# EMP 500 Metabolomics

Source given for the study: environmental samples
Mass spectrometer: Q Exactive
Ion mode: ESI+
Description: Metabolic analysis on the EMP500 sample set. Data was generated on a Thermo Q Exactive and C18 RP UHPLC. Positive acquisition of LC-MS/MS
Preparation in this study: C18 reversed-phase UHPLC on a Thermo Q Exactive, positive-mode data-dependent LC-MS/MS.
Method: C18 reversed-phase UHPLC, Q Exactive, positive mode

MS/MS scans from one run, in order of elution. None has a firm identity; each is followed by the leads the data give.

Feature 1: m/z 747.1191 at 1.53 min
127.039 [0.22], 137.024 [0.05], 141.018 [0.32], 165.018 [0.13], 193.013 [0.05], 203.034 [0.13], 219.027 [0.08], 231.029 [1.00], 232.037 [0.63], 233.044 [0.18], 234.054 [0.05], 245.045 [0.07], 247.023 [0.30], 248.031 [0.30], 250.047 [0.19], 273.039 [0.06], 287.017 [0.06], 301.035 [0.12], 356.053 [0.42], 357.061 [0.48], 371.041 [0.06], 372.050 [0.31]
Tentative composition C36H27O18+. Likely class: Tannins.
Fragment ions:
m/z 372.050 C18H12O9+•
m/z 371.041 C18H11O9+
m/z 357.061 C18H13O8+
m/z 356.053 C18H12O8+•
m/z 301.035 C15H9O7+
m/z 273.039 C14H9O6+
m/z 250.047 C12H10O6+•
m/z 248.031 C12H8O6+•
m/z 247.023 C12H7O6+
m/z 245.045 C13H9O5+
m/z 233.044 C12H9O5+
m/z 232.037 C12H8O5+•
m/z 231.029 C12H7O5+
m/z 203.034 C11H7O4+
m/z 193.013 C9H5O5+
m/z 165.018 C8H5O4+
m/z 141.018 C6H5O4+
m/z 137.024 C7H5O3+
m/z 127.039 C6H7O3+

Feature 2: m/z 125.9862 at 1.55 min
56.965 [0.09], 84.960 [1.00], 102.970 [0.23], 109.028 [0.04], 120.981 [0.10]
Reads as calcium adduct ion (CaC3H4NO2+).

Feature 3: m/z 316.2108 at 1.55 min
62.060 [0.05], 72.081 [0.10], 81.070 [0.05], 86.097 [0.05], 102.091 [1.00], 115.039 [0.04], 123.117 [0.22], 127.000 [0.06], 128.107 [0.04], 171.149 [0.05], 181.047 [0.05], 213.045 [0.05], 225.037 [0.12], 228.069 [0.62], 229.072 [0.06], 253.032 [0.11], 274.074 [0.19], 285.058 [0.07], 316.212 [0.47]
Tentatively COC(=O)CCC(=O)OCCN1C(C)(C)CC(O)CC1(C)C or a related isomer (C16H29NO5, [M+H]+). A better scan would help confirm this.
Fragment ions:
m/z 316.212 precursor
m/z 128.107 C7H14NO+
m/z 123.117 C9H15+
m/z 102.091 C5H12NO+
m/z 86.097 C5H12N+
m/z 81.070 C6H9+
m/z 72.081 C4H10N+
m/z 62.060 C2H8NO+
Structure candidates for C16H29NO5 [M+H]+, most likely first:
COC(=O)CCC(=O)OCCN1C(C)(C)CC(O)CC1(C)C: 26%
C=C(CC(=O)OC)OOCCN1C(C)(C)CC(O)CC1(C)C: 5%
COC(=O)CCC(=O)OCCN1C(C)(C)CCC(O)C1(C)C: 4%
COC(=O)CCC(=O)OC1CC(C)(C)N(CCO)C(C)(C)C1 (in silico): 3%
something else: 62%

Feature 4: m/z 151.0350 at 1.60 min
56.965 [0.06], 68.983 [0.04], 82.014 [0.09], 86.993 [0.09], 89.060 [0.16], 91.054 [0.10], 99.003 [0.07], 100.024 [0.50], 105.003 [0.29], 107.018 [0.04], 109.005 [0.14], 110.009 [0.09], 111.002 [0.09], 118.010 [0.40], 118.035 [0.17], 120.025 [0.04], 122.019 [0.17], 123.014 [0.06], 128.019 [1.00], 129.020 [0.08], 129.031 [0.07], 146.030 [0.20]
Reads as magnesium adduct ion (MgC5H7N2O2+).

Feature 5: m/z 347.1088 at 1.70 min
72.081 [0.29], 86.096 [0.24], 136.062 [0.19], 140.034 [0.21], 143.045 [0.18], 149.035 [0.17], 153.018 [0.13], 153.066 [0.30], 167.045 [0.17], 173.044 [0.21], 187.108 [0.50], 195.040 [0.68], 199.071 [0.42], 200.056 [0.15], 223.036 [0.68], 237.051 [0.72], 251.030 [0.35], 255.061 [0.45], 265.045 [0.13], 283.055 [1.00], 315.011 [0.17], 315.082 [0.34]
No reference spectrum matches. Formula candidates: C13H19N2O9+ (86% of fragment height). Precursor loses CH4O to 315.082, C6H12O6 to 167.045. Small ions: 143.045 C5H7N2O3+, 140.034 C6H6NO3+, 86.096 C5H12N+, 72.081 C4H10N+. Possible markers: 86.096 (leucine or isoleucine immonium).

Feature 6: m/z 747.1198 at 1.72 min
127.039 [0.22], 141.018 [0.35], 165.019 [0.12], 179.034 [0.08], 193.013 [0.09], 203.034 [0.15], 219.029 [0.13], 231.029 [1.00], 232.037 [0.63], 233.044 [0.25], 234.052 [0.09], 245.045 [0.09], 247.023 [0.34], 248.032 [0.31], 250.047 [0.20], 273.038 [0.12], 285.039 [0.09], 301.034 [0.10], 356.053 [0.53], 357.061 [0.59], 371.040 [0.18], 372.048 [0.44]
Tentative composition C36H27O18+. Likely class: Tannins.
Fragment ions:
m/z 372.048 C18H12O9+•
m/z 371.040 C18H11O9+
m/z 357.061 C18H13O8+
m/z 356.053 C18H12O8+•
m/z 301.034 C15H9O7+
m/z 285.039 C15H9O6+
m/z 273.038 C14H9O6+
m/z 250.047 C12H10O6+•
m/z 248.032 C12H8O6+•
m/z 247.023 C12H7O6+
m/z 245.045 C13H9O5+
m/z 233.044 C12H9O5+
m/z 232.037 C12H8O5+•
m/z 231.029 C12H7O5+
m/z 219.029 C11H7O5+
m/z 203.034 C11H7O4+
m/z 193.013 C9H5O5+
m/z 179.034 C9H7O4+
m/z 165.019 C8H5O4+
m/z 141.018 C6H5O4+
m/z 127.039 C6H7O3+

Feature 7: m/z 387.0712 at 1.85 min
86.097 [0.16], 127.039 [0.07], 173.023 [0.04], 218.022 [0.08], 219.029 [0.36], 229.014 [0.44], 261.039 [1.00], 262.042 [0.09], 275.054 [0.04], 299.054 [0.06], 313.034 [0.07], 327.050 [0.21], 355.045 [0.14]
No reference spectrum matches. Formula candidates: C11H21N2O9P2+ (95% of fragment height). Precursor loses CH4O to 355.045, C2H4O2 to 327.050. Small ions: 86.097 C5H12N+. Possible markers: 86.097 (leucine or isoleucine immonium).

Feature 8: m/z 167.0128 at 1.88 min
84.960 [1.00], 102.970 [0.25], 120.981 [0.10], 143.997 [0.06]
Likely inorganic or metal-containing ion.

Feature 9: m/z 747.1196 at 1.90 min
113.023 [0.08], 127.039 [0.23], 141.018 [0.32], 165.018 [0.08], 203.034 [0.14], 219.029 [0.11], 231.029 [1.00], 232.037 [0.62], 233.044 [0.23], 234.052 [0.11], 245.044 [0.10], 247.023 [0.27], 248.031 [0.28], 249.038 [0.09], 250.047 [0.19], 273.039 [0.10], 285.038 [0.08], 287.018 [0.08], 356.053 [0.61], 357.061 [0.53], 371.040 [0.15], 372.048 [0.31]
Tentative composition C36H27O18+. Likely class: Tannins.
Fragment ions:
m/z 372.048 C18H12O9+•
m/z 371.040 C18H11O9+
m/z 357.061 C18H13O8+
m/z 356.053 C18H12O8+•
m/z 285.038 C15H9O6+
m/z 273.039 C14H9O6+
m/z 250.047 C12H10O6+•
m/z 249.038 C12H9O6+
m/z 248.031 C12H8O6+•
m/z 247.023 C12H7O6+
m/z 245.044 C13H9O5+
m/z 234.052 C12H10O5+•
m/z 233.044 C12H9O5+
m/z 232.037 C12H8O5+•
m/z 231.029 C12H7O5+
m/z 219.029 C11H7O5+
m/z 203.034 C11H7O4+
m/z 165.018 C8H5O4+
m/z 141.018 C6H5O4+
m/z 127.039 C6H7O3+
m/z 113.023 C5H5O3+

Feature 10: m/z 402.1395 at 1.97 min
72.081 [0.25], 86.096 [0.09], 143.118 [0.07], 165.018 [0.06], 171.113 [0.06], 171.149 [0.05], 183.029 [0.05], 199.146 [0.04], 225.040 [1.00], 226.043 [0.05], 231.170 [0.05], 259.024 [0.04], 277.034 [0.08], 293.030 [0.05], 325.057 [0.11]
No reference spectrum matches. Formula: undetermined. Small ions: 86.096 C5H12N+, 72.081 C4H10N+.

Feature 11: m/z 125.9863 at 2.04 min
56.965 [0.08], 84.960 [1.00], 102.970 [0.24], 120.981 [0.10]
Reads as calcium adduct ion (CaC3H4NO2+).

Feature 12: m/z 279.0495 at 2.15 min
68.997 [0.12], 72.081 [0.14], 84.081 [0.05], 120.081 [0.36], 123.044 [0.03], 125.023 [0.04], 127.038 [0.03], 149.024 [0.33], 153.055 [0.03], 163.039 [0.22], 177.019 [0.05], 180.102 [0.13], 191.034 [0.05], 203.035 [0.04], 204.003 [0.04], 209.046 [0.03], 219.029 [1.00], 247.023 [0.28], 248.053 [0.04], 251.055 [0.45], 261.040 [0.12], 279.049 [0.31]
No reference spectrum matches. Formula: undetermined. Precursor loses H2O to 261.040, CO to 251.055, CH4O to 247.023, C2H4O2 to 219.029. Small ions: 72.081 C4H10N+.

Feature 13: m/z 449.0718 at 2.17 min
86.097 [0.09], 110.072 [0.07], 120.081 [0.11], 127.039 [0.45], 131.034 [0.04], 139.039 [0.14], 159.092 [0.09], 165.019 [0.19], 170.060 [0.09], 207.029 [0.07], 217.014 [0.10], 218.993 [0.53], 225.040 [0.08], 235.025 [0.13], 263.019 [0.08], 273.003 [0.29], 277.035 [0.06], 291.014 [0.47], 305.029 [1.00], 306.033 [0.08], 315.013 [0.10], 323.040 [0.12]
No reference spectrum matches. Formula: undetermined. Small ions: 159.092 C10H11N2+, 120.081 C8H10N+, 86.097 C5H12N+.

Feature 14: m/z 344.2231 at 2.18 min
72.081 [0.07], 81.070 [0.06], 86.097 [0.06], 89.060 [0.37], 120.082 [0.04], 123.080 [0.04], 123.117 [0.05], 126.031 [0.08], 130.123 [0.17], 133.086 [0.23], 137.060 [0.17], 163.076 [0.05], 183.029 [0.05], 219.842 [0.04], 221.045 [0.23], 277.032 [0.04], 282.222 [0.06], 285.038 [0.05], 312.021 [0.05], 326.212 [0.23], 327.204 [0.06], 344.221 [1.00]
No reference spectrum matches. Formula: undetermined. Precursor loses H2O to 326.212. Small ions: 133.086 C6H13O3+, 123.117 C9H15+, 120.082 C8H10N+, 89.060 C4H9O2+, 86.097 C5H12N+, 81.070 C6H9+, 72.081 C4H10N+. Possible markers: 133.086 (polyethylene glycol unit), 89.060 (polyethylene glycol unit), 86.097 (leucine or isoleucine immonium).

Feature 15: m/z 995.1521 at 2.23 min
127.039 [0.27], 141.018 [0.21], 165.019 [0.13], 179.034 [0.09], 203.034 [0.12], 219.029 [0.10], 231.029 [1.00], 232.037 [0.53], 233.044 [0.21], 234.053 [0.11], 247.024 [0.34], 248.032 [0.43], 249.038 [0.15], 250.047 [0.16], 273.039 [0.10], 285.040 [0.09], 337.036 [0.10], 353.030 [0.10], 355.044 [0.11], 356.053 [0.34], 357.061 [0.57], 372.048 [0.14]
Tentative composition C48H35O24+.
Fragment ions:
m/z 372.048 C18H12O9+•
m/z 357.061 C18H13O8+
m/z 356.053 C18H12O8+•
m/z 355.044 C18H11O8+
m/z 285.040 C15H9O6+
m/z 273.039 C14H9O6+
m/z 250.047 C12H10O6+•
m/z 249.038 C12H9O6+
m/z 248.032 C12H8O6+•
m/z 247.024 C12H7O6+
m/z 234.053 C12H10O5+•
m/z 233.044 C12H9O5+
m/z 232.037 C12H8O5+•
m/z 231.029 C12H7O5+
m/z 219.029 C11H7O5+
m/z 203.034 C11H7O4+
m/z 179.034 C9H7O4+
m/z 165.019 C8H5O4+
m/z 141.018 C6H5O4+
m/z 127.039 C6H7O3+
